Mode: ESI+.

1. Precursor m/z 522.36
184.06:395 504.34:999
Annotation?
The ion is C26H53NO7P+. A better scan would help confirm this. It comes off at 44.9 min. Collision energy 35.

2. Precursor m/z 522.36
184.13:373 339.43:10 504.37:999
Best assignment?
The ion is C26H53NO7P+. A better scan would help confirm this. It comes off at 45.0 min. Collision energy 35.

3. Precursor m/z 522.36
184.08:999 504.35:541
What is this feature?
Best ion formula, uncertain: C26H53NO7P+. A better scan would help confirm this. It comes off at 43.3 min. Collision energy 35.

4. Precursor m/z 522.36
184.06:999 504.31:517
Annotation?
Best ion formula, uncertain: C26H53NO7P+. A better scan would help confirm this. It comes off at 43.4 min. Collision energy 35.

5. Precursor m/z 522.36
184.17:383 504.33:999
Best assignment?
The ion is C26H53NO7P+. A better scan would help confirm this. It comes off at 45.0 min. Collision energy 35.

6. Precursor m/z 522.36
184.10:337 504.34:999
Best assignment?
The ion is C26H53NO7P+. A better scan would help confirm this. It comes off at 45.1 min. Collision energy 35.

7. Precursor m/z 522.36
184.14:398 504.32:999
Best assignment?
The ion is C26H53NO7P+. A better scan would help confirm this. It comes off at 44.9 min. Collision energy 35.

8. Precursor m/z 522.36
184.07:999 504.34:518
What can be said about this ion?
Best ion formula, uncertain: C26H53NO7P+. A better scan would help confirm this. It comes off at 43.3 min. Collision energy 35.

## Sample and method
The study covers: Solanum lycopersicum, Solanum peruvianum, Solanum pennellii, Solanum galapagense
Mass spectrometer: LTQ-FT (Thermo Fisher Scientific)
Run details: tissue: fruit; cultivar: LA1589; organism: Solanum pimpinellifolium
Title: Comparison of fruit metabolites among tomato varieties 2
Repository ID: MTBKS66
